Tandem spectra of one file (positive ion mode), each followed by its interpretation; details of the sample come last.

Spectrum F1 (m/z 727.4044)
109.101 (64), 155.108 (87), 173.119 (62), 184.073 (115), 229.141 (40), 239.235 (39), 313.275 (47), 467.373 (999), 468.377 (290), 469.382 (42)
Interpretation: Likely the lipid PI 25:1;O (C34H63O14P, [M+H]+). Retention 7.7 min.
Peaks:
- m/z 109.101 C8H13+
- m/z 155.108 C9H15O2+
- m/z 184.073 C9H12O4+•
- m/z 313.275 C19H37O3+
- m/z 467.373 C28H51O5+

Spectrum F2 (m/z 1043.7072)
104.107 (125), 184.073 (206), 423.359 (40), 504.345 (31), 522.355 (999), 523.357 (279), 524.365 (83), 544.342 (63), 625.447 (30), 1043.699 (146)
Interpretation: Composition C52H105N2O14P2+; not identified further. Much of the strong signal is not assigned to this ion. Retention 7.2 min.

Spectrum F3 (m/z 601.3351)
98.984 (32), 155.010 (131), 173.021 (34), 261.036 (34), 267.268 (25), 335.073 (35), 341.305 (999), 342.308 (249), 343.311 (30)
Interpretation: Likely the lipid LPI 18:0 (C27H53O12P, [M+H]+). Retention 7.4 min.
Peaks:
- m/z 155.010 C3H8O5P+
- m/z 341.305 C21H41O3+

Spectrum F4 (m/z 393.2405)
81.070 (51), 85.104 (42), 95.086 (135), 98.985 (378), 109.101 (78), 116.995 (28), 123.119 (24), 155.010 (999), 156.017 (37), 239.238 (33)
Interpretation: Composition C19H38O6P+; not identified further. Retention 7.4 min.
Peaks:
- m/z 81.070 C6H9+
- m/z 95.086 C7H11+
- m/z 98.985 H4O4P+
- m/z 109.101 C8H13+
- m/z 155.010 C3H8O5P+

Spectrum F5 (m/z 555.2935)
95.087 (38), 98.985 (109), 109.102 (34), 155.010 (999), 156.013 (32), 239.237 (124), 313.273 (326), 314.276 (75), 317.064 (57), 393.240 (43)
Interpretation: Likely the lipid LPI 16:0 (C25H49O12P, [M+H-H2O]+). Retention 6.7 min.
Peaks:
- m/z 98.985 H4O4P+
- m/z 155.010 C3H8O5P+
- m/z 239.237 C16H31O+
- m/z 313.273 C19H37O3+
- m/z 317.064 C9H18O10P+
- m/z 393.240 C19H38O6P+

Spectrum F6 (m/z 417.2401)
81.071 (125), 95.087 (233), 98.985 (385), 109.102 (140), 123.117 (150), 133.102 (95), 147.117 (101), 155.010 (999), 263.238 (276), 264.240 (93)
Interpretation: Tentative composition C21H38O6P+. Retention 7.1 min.
Possible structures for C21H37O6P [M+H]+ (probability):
- CPA(18:2(9Z,12Z)/0:0), CCCCCC=CCC=CCCCCCCCC(=O)OCC1COP(=O)(O)O1 (0.43)
- other (0.57)
Peaks:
- m/z 98.985 H4O4P+
- m/z 109.102 C8H13+
- m/z 123.117 C9H15+
- m/z 133.102 C10H13+
- m/z 147.117 C11H15+
- m/z 155.010 C3H8O5P+

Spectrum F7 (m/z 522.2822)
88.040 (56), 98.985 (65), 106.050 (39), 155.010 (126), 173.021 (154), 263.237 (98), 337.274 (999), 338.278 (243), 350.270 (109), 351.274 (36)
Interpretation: Likely the lipid LPS 18:2 (C24H44NO9P, [M+H]+). Retention 6.7 min.
Peaks:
- m/z 88.040 C3H6NO2+
- m/z 98.985 H4O4P+
- m/z 155.010 C3H8O5P+
- m/z 173.021 C3H10O6P+
- m/z 263.237 C18H31O+
- m/z 337.274 C21H37O3+
- m/z 350.270 C21H36NO3+

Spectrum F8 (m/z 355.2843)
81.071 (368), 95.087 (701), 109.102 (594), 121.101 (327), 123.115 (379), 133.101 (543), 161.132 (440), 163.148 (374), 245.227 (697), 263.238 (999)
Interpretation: Likely formula C21H38O4 ([M+H]+, ion C21H39O4+). Retention 8.1 min.
Peaks:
- m/z 121.101 C9H13+
- m/z 133.101 C10H13+
- m/z 161.132 C12H17+
- m/z 163.148 C12H19+
- m/z 245.227 C18H29+
- m/z 263.238 C18H31O+ (loss of C3H8O3)

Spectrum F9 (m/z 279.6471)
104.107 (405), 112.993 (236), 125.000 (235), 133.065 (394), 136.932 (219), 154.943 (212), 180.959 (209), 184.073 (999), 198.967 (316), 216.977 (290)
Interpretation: No confident formula. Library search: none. Retention 6.8 min.

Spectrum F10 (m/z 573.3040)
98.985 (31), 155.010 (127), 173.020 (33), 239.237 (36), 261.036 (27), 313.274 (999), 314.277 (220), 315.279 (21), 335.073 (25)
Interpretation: Likely the lipid LPI 16:0 (C25H49O12P, [M+H]+). Retention 6.7 min.
Peaks:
- m/z 155.010 C3H8O5P+
- m/z 313.274 C19H37O3+

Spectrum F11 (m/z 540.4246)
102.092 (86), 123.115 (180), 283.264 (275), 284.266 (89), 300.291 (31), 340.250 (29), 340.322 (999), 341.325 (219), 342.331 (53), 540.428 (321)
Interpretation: Likely formula C31H57NO6 ([M+H]+, ion C31H58NO6+). Retention 8.0 min.
Possible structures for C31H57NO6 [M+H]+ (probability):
- CCCCCCCCCCCCCCCC(=O)OCCN1C(C)(C)CC(OC(=O)CCC(=O)O)CC1(C)C (in silico) (0.23)
- other (0.77)
Peaks:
- m/z 102.092 C5H12NO+
- m/z 283.264 C18H35O2+
- m/z 340.322 C21H42NO2+
- m/z 540.428 C31H58NO6+ precursor

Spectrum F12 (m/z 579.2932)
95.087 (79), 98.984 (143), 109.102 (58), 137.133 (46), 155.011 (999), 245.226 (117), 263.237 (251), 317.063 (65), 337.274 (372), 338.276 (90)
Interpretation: Tentative composition C27H48O11P+. Retention 6.5 min.
Peaks:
- m/z 98.984 H4O4P+
- m/z 109.102 C8H13+
- m/z 137.133 C10H17+
- m/z 155.011 C3H8O5P+
- m/z 245.226 C18H29+
- m/z 263.237 C18H31O+
- m/z 317.063 C9H18O10P+
- m/z 337.274 C21H37O3+

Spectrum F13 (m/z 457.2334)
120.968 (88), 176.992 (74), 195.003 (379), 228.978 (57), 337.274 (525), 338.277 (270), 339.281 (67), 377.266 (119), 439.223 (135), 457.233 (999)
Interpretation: Composition C21H39NaO7P+; not identified further. Retention 7.1 min.

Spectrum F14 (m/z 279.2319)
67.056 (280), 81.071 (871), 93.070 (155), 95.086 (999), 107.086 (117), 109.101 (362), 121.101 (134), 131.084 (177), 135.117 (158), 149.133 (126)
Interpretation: Likely the lipid FA 18:3 (C18H30O2, [M+H]+). Retention 7.1 min.
Peaks:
- m/z 81.071 C6H9+
- m/z 93.070 C7H9+
- m/z 95.086 C7H11+
- m/z 107.086 C8H11+
- m/z 109.101 C8H13+
- m/z 121.101 C9H13+
- m/z 135.117 C10H15+
- m/z 149.133 C11H17+

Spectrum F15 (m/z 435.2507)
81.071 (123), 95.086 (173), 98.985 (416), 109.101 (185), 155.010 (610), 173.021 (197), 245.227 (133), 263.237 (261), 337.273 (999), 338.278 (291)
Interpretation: Tentatively the lipid LPA 18:2 (C21H39O7P, [M+H]+). Retention 7.1 min.
Peaks:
- m/z 81.071 C6H9+
- m/z 95.086 C7H11+
- m/z 98.985 H4O4P+
- m/z 109.101 C8H13+
- m/z 155.010 C3H8O5P+
- m/z 173.021 C3H10O6P+
- m/z 245.227 C18H29+
- m/z 263.237 C18H31O+
- m/z 337.273 C21H37O3+ (loss of H3PO4)

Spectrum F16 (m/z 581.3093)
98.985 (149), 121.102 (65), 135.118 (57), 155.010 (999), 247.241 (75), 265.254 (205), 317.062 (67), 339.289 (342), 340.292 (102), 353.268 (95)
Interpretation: Tentatively the lipid LPI 18:1 (C27H51O12P, [M+H-H2O]+). Retention 6.9 min.
Peaks:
- m/z 98.985 H4O4P+
- m/z 121.102 C9H13+
- m/z 135.118 C10H15+
- m/z 155.010 C3H8O5P+
- m/z 247.241 C18H31+
- m/z 265.254 C18H33O+
- m/z 339.289 C21H39O3+
- m/z 353.268 C21H37O4+

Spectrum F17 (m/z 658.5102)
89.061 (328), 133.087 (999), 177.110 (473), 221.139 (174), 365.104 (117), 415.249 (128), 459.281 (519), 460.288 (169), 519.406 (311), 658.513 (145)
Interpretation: Likely formula C33H68O11 ([M+NH4]+, ion C33H72NO11+). This scan alone may not settle the call. Retention 8.1 min.
Possible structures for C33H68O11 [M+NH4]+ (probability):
- CCCCCCCCCCCC(C)OCCOCCOCCOCCOCCOCCOCCOCCOCCOCCO (0.11)
- C13-Alcohol-10-ethoxylate, CCCCCCCCCCCCCOCCOCCOCCOCCOCCOCCOCCOCCOCCOCCO (0.09)
- other (0.80)
Peaks:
- m/z 89.061 C4H9O2+
- m/z 133.087 C6H13O3+
- m/z 221.139 C10H21O5+
- m/z 459.281 C20H43O11+
- m/z 658.513 C33H72NO11+ precursor

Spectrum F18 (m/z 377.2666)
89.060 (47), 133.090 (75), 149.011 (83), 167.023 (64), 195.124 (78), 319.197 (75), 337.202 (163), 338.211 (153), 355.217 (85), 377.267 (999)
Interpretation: Tentative composition C21H38NaO4+. This scan alone may not settle the call. Retention 8.1 min.

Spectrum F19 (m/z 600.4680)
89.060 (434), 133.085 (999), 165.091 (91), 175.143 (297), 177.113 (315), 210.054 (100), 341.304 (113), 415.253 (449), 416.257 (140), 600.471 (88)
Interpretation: Likely Polidocanol, CCCCCCCCCCCCOCCOCCOCCOCCOCCOCCOCCOCCOCCO or a close isomer (C30H62O10, [M+NH4]+). Retention 7.7 min.
Possible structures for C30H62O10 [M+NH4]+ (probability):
- Polidocanol, CCCCCCCCCCCCOCCOCCOCCOCCOCCOCCOCCOCCOCCO (0.71)
- other (0.29)
Peaks:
- m/z 89.060 C4H9O2+
- m/z 133.085 C6H13O3+
- m/z 165.091 C10H13O2+
- m/z 415.253 C18H39O10+
- m/z 600.471 C30H66NO10+ precursor

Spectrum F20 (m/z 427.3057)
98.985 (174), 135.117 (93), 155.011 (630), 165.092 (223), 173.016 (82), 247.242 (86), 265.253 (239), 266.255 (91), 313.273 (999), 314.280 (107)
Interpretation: Tentative composition C24H43O6+. This scan alone may not settle the call. Retention 7.4 min.
Peaks:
- m/z 135.117 C10H15+
- m/z 247.242 C18H31+
- m/z 265.253 C18H33O+
- m/z 313.273 C19H37O3+

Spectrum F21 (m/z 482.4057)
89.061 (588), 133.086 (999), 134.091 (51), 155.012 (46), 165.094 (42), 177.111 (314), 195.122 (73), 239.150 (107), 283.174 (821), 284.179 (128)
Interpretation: Likely formula C25H52O7 ([M+NH4]+, ion C25H56NO7+). This scan alone may not settle the call. Retention 8.1 min.
Possible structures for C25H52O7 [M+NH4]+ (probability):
- CCCCCCCCCCCCCOCCOCCOCCOCCOCCOCCO (0.22)
- CCCCCCCCCCCC(C)OCCOCCOCCOCCOCCOCCO (in silico) (0.06)
- other (0.72)
Peaks:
- m/z 195.122 C8H19O5+
- m/z 239.150 C10H23O6+
- m/z 283.174 C12H27O7+

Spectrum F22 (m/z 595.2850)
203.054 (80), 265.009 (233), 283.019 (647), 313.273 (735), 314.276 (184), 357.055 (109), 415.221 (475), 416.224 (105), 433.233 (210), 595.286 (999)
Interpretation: Likely the lipid LPI 16:0 (C25H49O12P, [M+Na]+). Retention 6.7 min.
Peaks:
- m/z 265.009 C6H11NaO8P+
- m/z 283.019 C6H13NaO9P+
- m/z 313.273 C19H37O3+
- m/z 357.055 C9H19NaO11P+
- m/z 415.221 C19H37NaO6P+
- m/z 433.233 C19H39NaO7P+
- m/z 595.286 C25H49NaO12P+ precursor

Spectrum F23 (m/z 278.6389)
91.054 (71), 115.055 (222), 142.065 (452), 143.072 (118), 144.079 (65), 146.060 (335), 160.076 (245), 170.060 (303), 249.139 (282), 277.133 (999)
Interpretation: No confident formula. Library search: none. Retention 6.5 min.

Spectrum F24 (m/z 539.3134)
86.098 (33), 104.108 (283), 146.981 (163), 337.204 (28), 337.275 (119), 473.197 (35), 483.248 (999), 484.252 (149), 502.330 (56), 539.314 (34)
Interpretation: Tentative composition C29H48O7P+. This ion alone may not settle the call. Retention 6.8 min.

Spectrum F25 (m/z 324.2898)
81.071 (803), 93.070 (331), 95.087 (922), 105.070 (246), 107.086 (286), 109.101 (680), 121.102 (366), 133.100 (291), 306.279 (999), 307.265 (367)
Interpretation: Likely formula C20H37NO2 ([M+H]+, ion C20H38NO2+). This scan alone may not settle the call. Retention 7.7 min.
Peaks:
- m/z 81.071 C6H9+
- m/z 93.070 C7H9+
- m/z 105.070 C8H9+
- m/z 107.086 C8H11+
- m/z 109.101 C8H13+
- m/z 306.279 C20H36NO+ (loss of H2O)

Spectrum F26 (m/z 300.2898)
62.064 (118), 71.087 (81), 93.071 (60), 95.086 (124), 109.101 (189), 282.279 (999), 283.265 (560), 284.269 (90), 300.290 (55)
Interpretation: Tentatively Palmitoylethanolamide, CCCCCCCCCCCCCCCC(=O)NCCO or a related isomer (C18H37NO2, [M+H]+). This scan alone may not settle the call. Retention 8.0 min.
Possible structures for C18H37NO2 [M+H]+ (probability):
- Palmitoylethanolamide, CCCCCCCCCCCCCCCC(=O)NCCO (0.67)
- N-(3-hydroxypropyl)pentadecanamide, CCCCCCCCCCCCCCC(=O)NCCCO (0.14)
- other (0.19)
Peaks:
- m/z 93.071 C7H9+
- m/z 95.086 C7H11+
- m/z 109.101 C8H13+
- m/z 282.279 C18H36NO+ (loss of H2O)
- m/z 300.290 C18H38NO2+ precursor

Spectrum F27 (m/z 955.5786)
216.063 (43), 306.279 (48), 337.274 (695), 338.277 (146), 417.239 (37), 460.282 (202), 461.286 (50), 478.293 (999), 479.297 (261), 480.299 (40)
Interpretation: Tentative composition C46H89N2O14P2+. Retention 6.8 min.
Peaks:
- m/z 216.063 C5H15NO6P+
- m/z 306.279 C20H36NO+
- m/z 337.274 C21H37O3+
- m/z 460.282 C23H43NO6P+
- m/z 478.293 C23H45NO7P+

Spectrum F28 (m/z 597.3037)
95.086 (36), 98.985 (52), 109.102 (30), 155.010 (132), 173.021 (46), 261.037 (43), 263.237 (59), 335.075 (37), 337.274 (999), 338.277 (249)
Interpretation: Tentatively the lipid LPI 18:2 (C27H49O12P, [M+H]+). Retention 6.6 min.
Peaks:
- m/z 98.985 H4O4P+
- m/z 155.010 C3H8O5P+
- m/z 173.021 C3H10O6P+
- m/z 261.037 C6H14O9P+
- m/z 263.237 C18H31O+
- m/z 337.274 C21H37O3+

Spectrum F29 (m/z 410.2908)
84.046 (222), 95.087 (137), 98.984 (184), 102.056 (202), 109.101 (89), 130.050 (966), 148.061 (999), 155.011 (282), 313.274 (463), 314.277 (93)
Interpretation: Likely formula C23H39NO5 ([M+H]+, ion C23H40NO5+). Retention 7.4 min.
Peaks:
- m/z 102.056 C4H8NO2+
- m/z 109.101 C8H13+
- m/z 130.050 C5H8NO3+
- m/z 148.061 C5H10NO4+
- m/z 313.274 C19H37O3+ (loss of C4H3NO2)

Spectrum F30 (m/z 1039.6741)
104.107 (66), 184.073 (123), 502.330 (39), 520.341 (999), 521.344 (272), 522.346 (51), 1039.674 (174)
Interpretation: Tentative composition C52H101N2O14P2+. Much of the strong signal is not assigned to this ion. Retention 6.8 min.

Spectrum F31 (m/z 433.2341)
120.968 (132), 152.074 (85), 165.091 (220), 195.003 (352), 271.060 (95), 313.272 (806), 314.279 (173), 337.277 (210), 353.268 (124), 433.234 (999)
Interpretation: Composition C19H39NaO7P+; not identified further. Retention 7.4 min.

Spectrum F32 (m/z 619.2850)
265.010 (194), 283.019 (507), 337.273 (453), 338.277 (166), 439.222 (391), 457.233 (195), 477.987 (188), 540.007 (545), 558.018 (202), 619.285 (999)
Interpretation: Composition C27H49NaO12P+; not identified further. Retention 6.6 min.
Peaks:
- m/z 265.010 C6H11NaO8P+
- m/z 283.019 C6H13NaO9P+
- m/z 337.273 C21H37O3+
- m/z 439.222 C21H37NaO6P+
- m/z 457.233 C21H39NaO7P+
- m/z 619.285 C27H49NaO12P+ precursor

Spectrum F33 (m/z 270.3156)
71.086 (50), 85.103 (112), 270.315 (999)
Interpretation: Composition C18H40N+; not identified further. Retention 8.2 min.

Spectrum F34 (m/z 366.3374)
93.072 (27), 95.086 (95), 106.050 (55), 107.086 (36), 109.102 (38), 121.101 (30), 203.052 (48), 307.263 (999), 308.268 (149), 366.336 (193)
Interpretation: Likely formula C23H44NO2 ([M]+, ion C23H44NO2+). Retention 7.4 min.
Peaks:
- m/z 95.086 C7H11+
- m/z 307.263 C20H35O2+ (loss of C3H9N)
- m/z 366.336 C23H44NO2+ precursor

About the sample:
Source given for the study: food metagenome
Mass spectrometer: maXis
Study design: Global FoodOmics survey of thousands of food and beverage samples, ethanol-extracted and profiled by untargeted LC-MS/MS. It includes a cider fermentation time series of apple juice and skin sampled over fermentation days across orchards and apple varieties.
Sample: extract: ethanol-water; method: C18 reverse phase, positive ESI, maXis Impact HD; material: beverage
Title: GFOP - Food - Plate1-26;28
Accession: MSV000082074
